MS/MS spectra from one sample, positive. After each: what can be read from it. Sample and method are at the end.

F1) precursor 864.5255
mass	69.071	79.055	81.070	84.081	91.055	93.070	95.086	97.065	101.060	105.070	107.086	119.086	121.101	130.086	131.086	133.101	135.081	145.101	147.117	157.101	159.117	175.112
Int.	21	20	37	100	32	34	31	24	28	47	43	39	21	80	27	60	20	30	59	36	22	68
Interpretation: Best ion formula, uncertain: C50H74NO11+. (p = 0.69). RT = 671 s.
Ranked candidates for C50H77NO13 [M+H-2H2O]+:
COC1CC(CC(C)C2CC(=O)C(C)C=C(C)C(O)C(OC)C(=O)C(C)CC(C)C=CC=CC=C(C)C(O)CC3CCC(C)C(O)(O3)C(=O)C(=O)N3CCCCC3C(=O)O2)CCC1O, p=0.17
41-O-demethylrapamycin, COC1CC2CCC(C)C(O)(O2)C(=O)C(=O)N2CCCCC2C(=O)OC(C(C)CC2CCC(O)C(O)C2)CC(=O)C(C)C=C(C)C(O)C(OC)C(=O)C(C)CC(C)C=CC=CC=C1C, p=0.03
none of these, p=0.80
Fragment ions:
m/z 69.071 C5H9+
m/z 79.055 C6H7+
m/z 81.070 C6H9+
m/z 84.081 C5H10N+
m/z 91.055 C7H7+
m/z 93.070 C7H9+
m/z 95.086 C7H11+
m/z 97.065 C6H9O+
m/z 101.060 C5H9O2+
m/z 105.070 C8H9+
m/z 107.086 C8H11+
m/z 119.086 C9H11+
m/z 121.101 C9H13+
m/z 130.086 C6H12NO2+
m/z 131.086 C10H11+
m/z 133.101 C10H13+
m/z 135.081 C9H11O+
m/z 145.101 C11H13+
m/z 147.117 C11H15+
m/z 157.101 C12H13+
m/z 159.117 C12H15+
m/z 175.112 C12H15O+

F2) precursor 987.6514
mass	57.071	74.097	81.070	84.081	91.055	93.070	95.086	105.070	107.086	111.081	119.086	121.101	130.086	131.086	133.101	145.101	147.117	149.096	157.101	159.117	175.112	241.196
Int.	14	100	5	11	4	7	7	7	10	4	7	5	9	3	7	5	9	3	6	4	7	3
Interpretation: Tentatively CCOC1CCC(CC(C)C2CC(=O)C(C)C=C(C)C(OCC)C(OC)C(=O)C(C)CC(C)C=CC=CC=C(C)C(OC)CC3CCC(C)C(O)(O3)C(=O)C(=O)N3CCCCC3C(=O)O2)CC1OC or a related isomer (C55H87NO13, [M+NH4]+). (p = 0.52). RT = 672 s.
Ranked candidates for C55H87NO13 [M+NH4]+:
CCCCOC1CCC(CC(C)C2CC(=O)C(C)C=C(C)C(O)C(OC)C(=O)C(C)CC(C)C=CC=CC=C(C)C(OC)CC3CCC(C)C(O)(O3)C(=O)C(=O)N3CCCCC3C(=O)O2)CC1OC, p=0.06
CCOC1CCC(CC(C)C2CC(=O)C(C)C=C(C)C(OCC)C(OC)C(=O)C(C)CC(C)C=CC=CC=C(C)C(OC)CC3CCC(C)C(O)(O3)C(=O)C(=O)N3CCCCC3C(=O)O2)CC1OC, p=0.06
C=C1C(C)CC(C)C=CC=CC=C(C)C(OC)CC2CCC(C)C(O)(O2)C(=O)C(=O)N2CCCCC2C(=O)OC(C(C)CC2CCC(OCCOC)C(OC)C2)CC(=O)C(C)C=C(C)C(O)C1OC, p=0.05
CCCOC1CCC(CC(C)C2CC(=O)C(C)C=C(C)C(OC)C(OC)C(=O)C(C)CC(C)C=CC=CC=C(C)C(OC)CC3CCC(C)C(O)(O3)C(=O)C(=O)N3CCCCC3C(=O)O2)CC1OC, p=0.04
none of these, p=0.79
Fragment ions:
m/z 57.071 C4H9+
m/z 74.097 C4H12N+
m/z 81.070 C6H9+
m/z 84.081 C5H10N+
m/z 93.070 C7H9+
m/z 95.086 C7H11+
m/z 105.070 C8H9+
m/z 107.086 C8H11+
m/z 119.086 C9H11+
m/z 121.101 C9H13+
m/z 130.086 C6H12NO2+
m/z 133.101 C10H13+
m/z 145.101 C11H13+
m/z 147.117 C11H15+
m/z 157.101 C12H13+
m/z 175.112 C12H15O+

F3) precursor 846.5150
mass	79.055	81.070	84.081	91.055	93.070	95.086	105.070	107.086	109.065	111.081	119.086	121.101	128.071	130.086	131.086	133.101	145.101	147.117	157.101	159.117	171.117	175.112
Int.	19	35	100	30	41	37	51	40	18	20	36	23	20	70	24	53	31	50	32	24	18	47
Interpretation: Low-mass fragments fit 171.117 C13H15+, 159.117 C12H15+, 157.101 C12H13+, 147.117 C11H15+, 145.101 C11H13+, 133.101 C10H13+, 131.086 C10H11+, 130.086 C6H12NO2+, 128.071 C6H10NO2+, 121.101 C9H13+, 119.086 C9H11+, 111.081 C7H11O+, 109.065 C7H9O+, 107.086 C8H11+, 105.070 C8H9+, 95.086 C7H11+, 93.070 C7H9+, 91.055 C7H7+, 84.081 C5H10N+, 81.070 C6H9+. Often a marker: 91.055 (benzyl or tropylium), 84.081 (lysine or pipecolate immonium); isomers are possible. RT = 672 s

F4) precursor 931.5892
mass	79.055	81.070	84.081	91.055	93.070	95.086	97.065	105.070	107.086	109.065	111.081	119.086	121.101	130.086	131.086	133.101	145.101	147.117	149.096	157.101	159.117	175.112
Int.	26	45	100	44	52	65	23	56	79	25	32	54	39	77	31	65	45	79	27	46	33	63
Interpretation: [M+NH4]+ of C51H79NO13, probably Rapamycin, COC1CC2CCC(C)C(O)(O2)C(=O)C(=O)N2CCCCC2C(=O)OC(C(C)CC2CCC(O)C(OC)C2)CC(=O)C(C)C=C(C)C(O)C(OC)C(=O)C(C)CC(C)C=CC=CC=C1C. Likely class: Peptidomimetics. (p = 0.78). RT = 672 s.
Ranked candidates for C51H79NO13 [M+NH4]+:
Rapamycin, COC1CC2CCC(C)C(O)(O2)C(=O)C(=O)N2CCCCC2C(=O)OC(C(C)CC2CCC(O)C(OC)C2)CC(=O)C(C)C=C(C)C(O)C(OC)C(=O)C(C)CC(C)C=CC=CC=C1C, p=0.78
Seco Rapamycin, COC(CC1CCC(C)C(O)(C(=O)C(=O)N2CCCCC2C(=O)O)O1)C(C)=CC=CC=CC(C)CC(C)C(=O)C(OC)C(O)C(C)=CC(C)C(=O)C=CC(C)CC1CCC(O)C(OC)C1, p=0.04
none of these, p=0.18
Fragment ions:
m/z 79.055 C6H7+
m/z 81.070 C6H9+
m/z 84.081 C5H10N+ tetrahydropyridinium (piperidine type)
m/z 91.055 C7H7+
m/z 93.070 C7H9+
m/z 95.086 C7H11+
m/z 97.065 C6H9O+
m/z 105.070 C8H9+
m/z 107.086 C8H11+
m/z 109.065 C7H9O+
m/z 111.081 C7H11O+
m/z 119.086 C9H11+
m/z 121.101 C9H13+
m/z 130.086 C6H12NO2+
m/z 131.086 C10H11+
m/z 133.101 C10H13+
m/z 145.101 C11H13+
m/z 147.117 C11H15+
m/z 149.096 C10H13O+
m/z 157.101 C12H13+
m/z 159.117 C12H15+
m/z 175.112 C12H15O+

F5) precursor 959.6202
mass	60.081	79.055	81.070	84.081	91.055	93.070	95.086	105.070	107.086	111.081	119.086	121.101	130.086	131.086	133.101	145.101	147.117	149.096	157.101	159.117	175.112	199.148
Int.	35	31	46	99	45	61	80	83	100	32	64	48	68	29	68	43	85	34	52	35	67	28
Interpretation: Tentatively CCOC1CCC(CC(C)C2CC(=O)C(C)C=C(C)C(O)C(OC)C(=O)C(C)CC(C)C=CC=CC=C(C)C(OC)CC3CCC(C)C(O)(O3)C(=O)C(=O)N3CCCCC3C(=O)O2)CC1OC or a related isomer (C53H83NO13, [M+NH4]+). (p = 0.52). RT = 673 s.
Ranked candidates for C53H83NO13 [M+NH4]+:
COC1CC2CCC(C)C(O)(O2)C(=O)C(=O)N2CCCCC2C(=O)OC(C(C)CC2CCC(OC)C(OC)C2)CC(=O)C(C)C=C(C)C(OC)C(OC)C(=O)C(C)CC(C)C=CC=CC=C1C, p=0.05
COC1CC(CC(C)C2CC(=O)C(C)C=C(C)C(O)C(OC)C(=O)C(C)CC(C)C=CC=CC=C(C)C(OC(C)C)CC3CCC(C)C(O)(O3)C(=O)C(=O)N3CCCCC3C(=O)O2)CCC1O, p=0.05
COC1CC(CC(C)C2CC(=O)C(C)C=C(C)C(O)C(OC)C(=O)C(C)CC(C)C=CC=CC=C(C)C(C)CC3CCC(C)C(O)(O3)C(=O)C(=O)N3CCCCC3C(=O)O2)CCC1OCCO, p=0.04
CCOC1CCC(CC(C)C2CC(=O)C(C)C=C(C)C(O)C(OC)C(=O)C(C)CC(C)C=CC=CC=C(C)C(OC)CC3CCC(C)C(O)(O3)C(=O)C(=O)N3CCCCC3C(=O)O2)CC1OC, p=0.04
none of these, p=0.82
Fragment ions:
m/z 60.081 C3H10N+
m/z 79.055 C6H7+
m/z 81.070 C6H9+
m/z 84.081 C5H10N+
m/z 91.055 C7H7+
m/z 93.070 C7H9+
m/z 95.086 C7H11+
m/z 105.070 C8H9+
m/z 107.086 C8H11+
m/z 111.081 C7H11O+
m/z 119.086 C9H11+
m/z 121.101 C9H13+
m/z 130.086 C6H12NO2+
m/z 131.086 C10H11+
m/z 133.101 C10H13+
m/z 145.101 C11H13+
m/z 147.117 C11H15+
m/z 149.096 C10H13O+
m/z 157.101 C12H13+
m/z 159.117 C12H15+
m/z 175.112 C12H15O+
m/z 199.148 C15H19+

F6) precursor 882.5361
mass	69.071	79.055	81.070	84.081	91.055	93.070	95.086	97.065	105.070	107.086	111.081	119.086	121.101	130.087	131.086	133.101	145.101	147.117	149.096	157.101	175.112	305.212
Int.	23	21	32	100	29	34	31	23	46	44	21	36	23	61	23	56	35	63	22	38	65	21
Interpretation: Best ion formula, uncertain: C50H76NO12+. (p = 0.81). RT = 673 s.
Ranked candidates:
COC1CC(CC(C)C2CC(=O)C(C)=CC(C)C(O)C(OC)C(=O)C(C)CC(C)C=CC=CC=C(C)C(O)CC3CCC(C)C(O)(O3)C(=O)C(=O)N3CCCCC3C(=O)O2)CCC1O as [M+H-H2O]+, p=0.18
COC1CC(CC(C)C2CC(=O)C(C)C=C(C)C(O)C(OC)C(=O)C(C)CC(C)C=CC=CC=C(C)C=CC3CCC(C)C(O)(O3)C(=O)C(=O)N3CCCCC3C(=O)O2)CCC1O as [M+H]+, p=0.05
41-O-demethylrapamycin, COC1CC2CCC(C)C(O)(O2)C(=O)C(=O)N2CCCCC2C(=O)OC(C(C)CC2CCC(O)C(O)C2)CC(=O)C(C)C=C(C)C(O)C(OC)C(=O)C(C)CC(C)C=CC=CC=C1C as [M+H-H2O]+, p=0.03
none of these, p=0.74
Fragment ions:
m/z 69.071 C5H9+
m/z 79.055 C6H7+
m/z 81.070 C6H9+
m/z 84.081 C5H10N+
m/z 91.055 C7H7+
m/z 93.070 C7H9+
m/z 95.086 C7H11+
m/z 97.065 C6H9O+
m/z 105.070 C8H9+
m/z 107.086 C8H11+
m/z 111.081 C7H11O+
m/z 119.086 C9H11+
m/z 121.101 C9H13+
m/z 130.087 C6H12NO2+
m/z 131.086 C10H11+
m/z 133.101 C10H13+
m/z 145.101 C11H13+
m/z 147.117 C11H15+
m/z 149.096 C10H13O+
m/z 157.101 C12H13+
m/z 175.112 C12H15O+
m/z 305.212 C19H29O3+

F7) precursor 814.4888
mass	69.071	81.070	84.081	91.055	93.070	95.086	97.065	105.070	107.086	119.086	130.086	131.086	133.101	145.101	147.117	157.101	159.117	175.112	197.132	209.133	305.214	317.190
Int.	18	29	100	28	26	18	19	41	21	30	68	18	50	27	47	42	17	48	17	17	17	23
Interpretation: Low-mass fragments fit 159.117 C12H15+, 157.101 C12H13+, 147.117 C11H15+, 145.101 C11H13+, 133.101 C10H13+, 131.086 C10H11+, 130.086 C6H12NO2+, 119.086 C9H11+, 107.086 C8H11+, 105.070 C8H9+, 97.065 C6H9O+, 95.086 C7H11+, 93.070 C7H9+, 91.055 C7H7+, 84.081 C5H10N+. Often a marker: 91.055 (benzyl or tropylium), 84.081 (lysine or pipecolate immonium); isomers are possible. RT = 673 s

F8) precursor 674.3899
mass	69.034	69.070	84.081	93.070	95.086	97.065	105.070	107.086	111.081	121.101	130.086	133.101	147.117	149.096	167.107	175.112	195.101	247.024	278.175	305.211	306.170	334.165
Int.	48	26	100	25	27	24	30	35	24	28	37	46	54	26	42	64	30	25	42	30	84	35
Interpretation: Best ion formula, uncertain: C37H56NO10+. (p = 0.57). RT = 673 s.
Fragment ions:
m/z 69.034 C4H5O+
m/z 69.070 C5H9+
m/z 84.081 C5H10N+
m/z 93.070 C7H9+
m/z 95.086 C7H11+
m/z 97.065 C6H9O+
m/z 105.070 C8H9+
m/z 107.086 C8H11+
m/z 111.081 C7H11O+
m/z 121.101 C9H13+
m/z 130.086 C6H12NO2+
m/z 133.101 C10H13+
m/z 147.117 C11H15+
m/z 149.096 C10H13O+
m/z 167.107 C10H15O2+
m/z 175.112 C12H15O+
m/z 195.101 C11H15O3+
m/z 247.024 C12H7O6+
m/z 278.175 C16H24NO3+
m/z 305.211 C19H29O3+
m/z 306.170 C17H24NO4+
m/z 334.165 C18H24NO5+

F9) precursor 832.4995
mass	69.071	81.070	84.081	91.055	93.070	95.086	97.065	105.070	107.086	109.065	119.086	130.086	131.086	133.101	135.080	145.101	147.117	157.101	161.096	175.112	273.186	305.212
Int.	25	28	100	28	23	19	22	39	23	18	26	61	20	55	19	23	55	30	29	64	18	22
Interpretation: Low-mass fragments fit 161.096 C11H13O+, 157.101 C12H13+, 147.117 C11H15+, 145.101 C11H13+, 135.080 C9H11O+, 133.101 C10H13+, 131.086 C10H11+, 130.086 C6H12NO2+, 119.086 C9H11+, 109.065 C7H9O+, 107.086 C8H11+, 105.070 C8H9+, 97.065 C6H9O+, 95.086 C7H11+, 93.070 C7H9+, 91.055 C7H7+, 84.081 C5H10N+, 81.070 C6H9+. Often a marker: 91.055 (benzyl or tropylium), 84.081 (lysine or pipecolate immonium); isomers are possible. RT = 674 s

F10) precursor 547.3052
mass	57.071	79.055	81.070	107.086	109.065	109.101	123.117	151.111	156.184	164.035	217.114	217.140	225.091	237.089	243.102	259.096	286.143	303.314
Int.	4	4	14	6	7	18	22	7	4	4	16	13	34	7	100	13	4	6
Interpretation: Low-mass fragments fit 151.111 C10H15O+, 123.117 C9H15+, 109.101 C8H13+, 107.086 C8H11+, 81.070 C6H9+. RT = 675 s

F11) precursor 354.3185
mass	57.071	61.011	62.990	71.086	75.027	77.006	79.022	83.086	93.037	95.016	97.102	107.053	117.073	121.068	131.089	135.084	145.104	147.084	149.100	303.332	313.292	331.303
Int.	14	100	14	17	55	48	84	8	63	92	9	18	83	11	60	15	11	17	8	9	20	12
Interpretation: Low-mass fragments fit 97.102 C7H13+, 83.086 C6H11+. RT = 684 s

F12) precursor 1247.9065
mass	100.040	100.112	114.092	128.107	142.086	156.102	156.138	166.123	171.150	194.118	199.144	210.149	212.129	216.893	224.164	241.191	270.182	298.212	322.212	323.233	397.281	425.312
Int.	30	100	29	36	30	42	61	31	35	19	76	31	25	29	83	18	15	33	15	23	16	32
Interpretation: Ion C64H119N12O12+, likely [M+NH4]+ of C64H115N11O12; structure open. Likely class: Peptidomimetics. (p = 0.97). RT = 684 s.
Ranked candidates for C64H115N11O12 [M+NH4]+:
CC=CCC(C)C(O)C1C(=O)NC(CC)C(=O)N(C)CC(=O)N(C)C(CC(C)C)C(=O)NC(C(C)C)C(=O)N(C)C(CC(C)C)C(=O)NC(C(C)C)C(=O)NC(C)C(=O)N(C)C(CC(C)C)C(=O)N(C)C(CC(C)C)C(=O)N(C)C(C(C)C)C(=O)N1C, p=0.19
CC=CCC(C)C(O)C1C(=O)NC(CCC)C(=O)N(C)CC(=O)N(C)C(CC(C)C)C(=O)NC(CC(C)C)C(=O)N(C)C(CC(C)C)C(=O)NC(C)C(=O)NC(C)C(=O)N(C)C(CC(C)C)C(=O)N(C)C(CC(C)C)C(=O)N(C)C(C(C)C)C(=O)N1C, p=0.03
none of these, p=0.78
Fragment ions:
m/z 100.040 C4H6NO2+
m/z 100.112 C6H14N+
m/z 114.092 C6H12NO+
m/z 128.107 C7H14NO+
m/z 142.086 C7H12NO2+
m/z 156.102 C8H14NO2+
m/z 156.138 C9H18NO+
m/z 166.123 C10H16NO+
m/z 171.150 C9H19N2O+
m/z 194.118 C11H16NO2+
m/z 199.144 C10H19N2O2+
m/z 210.149 C12H20NO2+
m/z 212.129 C11H18NO3+
m/z 224.164 C13H22NO2+
m/z 241.191 C13H25N2O2+
m/z 270.182 C13H24N3O3+
m/z 298.212 C15H28N3O3+
m/z 322.212 C17H28N3O3+
m/z 323.233 C18H31N2O3+

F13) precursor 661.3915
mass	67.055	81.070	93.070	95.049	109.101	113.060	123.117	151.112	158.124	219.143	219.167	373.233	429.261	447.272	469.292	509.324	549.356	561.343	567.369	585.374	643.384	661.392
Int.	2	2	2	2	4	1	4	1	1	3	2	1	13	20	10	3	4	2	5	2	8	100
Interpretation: Best ion formula, uncertain: C35H58NaO10+. Another ion of the same compound would help confirm this. (p = 0.73). RT = 685 s.
Fragment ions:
m/z 67.055 C5H7+
m/z 81.070 C6H9+
m/z 93.070 C7H9+
m/z 95.049 C6H7O+
m/z 109.101 C8H13+
m/z 113.060 C6H9O2+
m/z 123.117 C9H15+
m/z 151.112 C10H15O+
m/z 429.261 C24H38NaO5+
m/z 447.272 C24H40NaO6+
m/z 469.292 C27H42NaO5+
m/z 509.324 C30H46NaO5+
m/z 561.343 C32H49O8+
m/z 567.369 C35H51O6+ loss of H7NaO4
m/z 643.384 C35H56NaO9+ loss of H2O
m/z 661.392 C35H58NaO10+ (precursor)

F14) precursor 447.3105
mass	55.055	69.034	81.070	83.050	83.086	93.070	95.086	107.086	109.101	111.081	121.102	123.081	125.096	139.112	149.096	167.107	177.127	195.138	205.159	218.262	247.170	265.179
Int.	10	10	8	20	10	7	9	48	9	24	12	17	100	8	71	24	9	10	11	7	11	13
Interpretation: Best ion formula, uncertain: C27H43O5+. (p = 0.74). RT = 686 s.
Fragment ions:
m/z 55.055 C4H7+
m/z 69.034 C4H5O+
m/z 81.070 C6H9+
m/z 83.050 C5H7O+
m/z 83.086 C6H11+
m/z 93.070 C7H9+
m/z 95.086 C7H11+
m/z 107.086 C8H11+
m/z 109.101 C8H13+
m/z 111.081 C7H11O+
m/z 121.102 C9H13+
m/z 123.081 C8H11O+
m/z 125.096 C8H13O+
m/z 139.112 C9H15O+
m/z 149.096 C10H13O+
m/z 167.107 C10H15O2+
m/z 177.127 C12H17O+
m/z 195.138 C12H19O2+
m/z 205.159 C14H21O+
m/z 247.170 C16H23O2+

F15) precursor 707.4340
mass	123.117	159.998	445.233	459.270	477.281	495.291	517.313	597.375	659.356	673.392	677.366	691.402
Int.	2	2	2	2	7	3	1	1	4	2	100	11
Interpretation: The ion is C37H64NaO11+. A better scan would help confirm this. Much of the strong signal is not assigned to this ion. RT = 687 s

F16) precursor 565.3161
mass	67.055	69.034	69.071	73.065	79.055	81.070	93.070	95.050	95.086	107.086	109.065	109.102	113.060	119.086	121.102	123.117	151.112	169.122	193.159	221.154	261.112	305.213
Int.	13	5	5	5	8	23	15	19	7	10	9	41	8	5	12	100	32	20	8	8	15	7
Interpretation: Best ion formula, uncertain: C34H45O7+. (p = 0.51). RT = 687 s.
Fragment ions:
m/z 67.055 C5H7+
m/z 69.034 C4H5O+
m/z 69.071 C5H9+
m/z 73.065 C4H9O+
m/z 79.055 C6H7+
m/z 81.070 C6H9+
m/z 93.070 C7H9+
m/z 95.050 C6H7O+
m/z 95.086 C7H11+
m/z 107.086 C8H11+
m/z 109.065 C7H9O+
m/z 109.102 C8H13+
m/z 113.060 C6H9O2+
m/z 119.086 C9H11+
m/z 121.102 C9H13+
m/z 123.117 C9H15+
m/z 151.112 C10H15O+
m/z 169.122 C10H17O2+
m/z 193.159 C13H21O+
m/z 221.154 C14H21O2+
m/z 261.112 C15H17O4+

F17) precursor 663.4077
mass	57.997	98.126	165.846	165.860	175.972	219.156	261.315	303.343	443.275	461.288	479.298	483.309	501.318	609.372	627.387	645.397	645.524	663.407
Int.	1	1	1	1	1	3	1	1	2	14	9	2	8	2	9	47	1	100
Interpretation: Ion C35H60NaO10+, likely [M+Na]+ of C35H60O10; structure open. (p = 0.79). RT = 693 s.
Ranked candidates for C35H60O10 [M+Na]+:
CCC1(C2OC(C3OC(O)(CO)C(C)CC3C)CC2C)CCC(C2(C)CCC3(CC(O)C(C)C(C(C)CC(C)C(=O)O)O3)O2)O1 (in silico), p=0.07
CCC1(C2OC(C3OC(O)(CO)C(C)CC3C)CC2C)CCC(C2(C)CCC3(CC(O)C(C)C(C(C)CC=C(C)OO)O3)O2)O1, p=0.03
none of these, p=0.90
Fragment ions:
m/z 461.288 C25H42NaO6+
m/z 479.298 C25H44NaO7+
m/z 483.309 C28H44NaO5+
m/z 645.397 C35H58NaO9+ loss of H2O
m/z 663.407 C35H60NaO10+ (precursor)

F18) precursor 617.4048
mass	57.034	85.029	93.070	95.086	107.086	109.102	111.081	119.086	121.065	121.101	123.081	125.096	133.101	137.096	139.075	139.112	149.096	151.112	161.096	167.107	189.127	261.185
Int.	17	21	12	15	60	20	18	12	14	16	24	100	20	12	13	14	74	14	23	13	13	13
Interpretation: Best ion formula, uncertain: C36H57O8+. (p = 0.58). RT = 701 s.
Fragment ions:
m/z 57.034 C3H5O+
m/z 85.029 C4H5O2+
m/z 93.070 C7H9+
m/z 95.086 C7H11+
m/z 107.086 C8H11+
m/z 109.102 C8H13+
m/z 111.081 C7H11O+
m/z 119.086 C9H11+
m/z 121.065 C8H9O+
m/z 121.101 C9H13+
m/z 123.081 C8H11O+
m/z 125.096 C8H13O+
m/z 133.101 C10H13+
m/z 137.096 C9H13O+
m/z 139.075 C8H11O2+
m/z 139.112 C9H15O+
m/z 149.096 C10H13O+
m/z 151.112 C10H15O+
m/z 161.096 C11H13O+
m/z 167.107 C10H15O2+
m/z 189.127 C13H17O+
m/z 261.185 C17H25O2+

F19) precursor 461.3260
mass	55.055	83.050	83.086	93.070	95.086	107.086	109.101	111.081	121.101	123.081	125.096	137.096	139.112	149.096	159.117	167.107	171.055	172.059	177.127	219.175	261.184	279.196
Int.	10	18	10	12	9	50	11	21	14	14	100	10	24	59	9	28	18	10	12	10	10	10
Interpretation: Best ion formula, uncertain: C28H45O5+. (p = 0.78). RT = 701 s.
Fragment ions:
m/z 55.055 C4H7+
m/z 83.050 C5H7O+
m/z 83.086 C6H11+
m/z 93.070 C7H9+
m/z 95.086 C7H11+
m/z 107.086 C8H11+
m/z 109.101 C8H13+
m/z 111.081 C7H11O+
m/z 121.101 C9H13+
m/z 123.081 C8H11O+
m/z 125.096 C8H13O+
m/z 137.096 C9H13O+
m/z 139.112 C9H15O+
m/z 149.096 C10H13O+
m/z 159.117 C12H15+
m/z 167.107 C10H15O2+
m/z 177.127 C12H17O+
m/z 219.175 C15H23O+
m/z 261.184 C17H25O2+
m/z 279.196 C17H27O3+

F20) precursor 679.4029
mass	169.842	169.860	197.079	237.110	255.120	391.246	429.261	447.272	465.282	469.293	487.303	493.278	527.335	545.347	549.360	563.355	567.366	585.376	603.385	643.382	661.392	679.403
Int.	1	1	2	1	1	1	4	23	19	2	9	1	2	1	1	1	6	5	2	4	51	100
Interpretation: Tentatively Monensin B, COC(C(C)C(=O)O)C(C)C1OC2(CCC(C)(C3CCC(C)(C4OC(C5OC(O)(CO)C(C)CC5C)CC4C)O3)O2)CC(O)C1C or a related isomer (C35H60O11, [M+Na]+). Likely class: Fatty Acyls. (p = 0.52). RT = 706 s.
Ranked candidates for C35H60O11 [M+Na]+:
Monensin B, COC(C(C)C(=O)O)C(C)C1OC2(CCC(C)(C3CCC(C)(C4OC(C5OC(O)(CO)C(C)CC5C)CC4C)O3)O2)CC(O)C1C, p=0.42
none of these, p=0.58
Fragment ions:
m/z 429.261 C24H38NaO5+
m/z 447.272 C24H40NaO6+
m/z 465.282 C24H42NaO7+
m/z 469.293 C27H42NaO5+
m/z 487.303 C27H44NaO6+
m/z 585.376 C33H54NaO7+ loss of C2H6O4
m/z 661.392 C35H58NaO10+ loss of H2O
m/z 679.403 C35H60NaO11+ (precursor)

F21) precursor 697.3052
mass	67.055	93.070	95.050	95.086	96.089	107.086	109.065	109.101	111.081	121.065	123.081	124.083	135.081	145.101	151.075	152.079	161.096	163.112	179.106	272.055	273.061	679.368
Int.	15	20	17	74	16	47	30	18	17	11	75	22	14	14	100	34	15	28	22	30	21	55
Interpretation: Low-mass fragments fit 163.112 C11H15O+, 145.101 C11H13+, 135.081 C9H11O+, 123.081 C8H11O+, 121.065 C8H9O+, 111.081 C7H11O+, 109.101 C8H13+, 109.065 C7H9O+, 107.086 C8H11+, 95.086 C7H11+, 95.050 C6H7O+, 93.070 C7H9+. RT = 706 s

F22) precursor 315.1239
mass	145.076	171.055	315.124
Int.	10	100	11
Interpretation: Ion C19H15N4O+, likely [M+H]+ of C19H14N4O; structure open. (p = 0.89). RT = 711 s.
Ranked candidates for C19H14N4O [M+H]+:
1,3-di(quinolin-6-yl)urea, O=C(Nc1ccc2ncccc2c1)Nc1ccc2ncccc2c1, p=0.27
1,3-di(quinolin-8-yl)urea, O=C(Nc1cccc2cccnc12)Nc1cccc2cccnc12, p=0.07
1,3-di(isoquinolin-5-yl)urea, O=C(Nc1cccc2cnccc12)Nc1cccc2cnccc12, p=0.04
1,3-di(quinolin-5-yl)urea, O=C(Nc1cccc2ncccc12)Nc1cccc2ncccc12, p=0.03
none of these, p=0.59
Fragment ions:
m/z 145.076 C9H9N2+
m/z 171.055 C10H7N2O+
m/z 315.124 C19H15N4O+ (precursor)

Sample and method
Instrument: Q Exactive HF
Preparation in this study: Mixture of known natural product standards analysed on a Q Exactive HF with DDA MS/MS or all-ion fragmentation.
Run type: standard
Material: mixture of known natural products
Method: data dependent acquisition MS/MS (DDA), Q Exactive HF
Project: DDA MS/MS and AIF of a mixture of known Natural Products.
Accession: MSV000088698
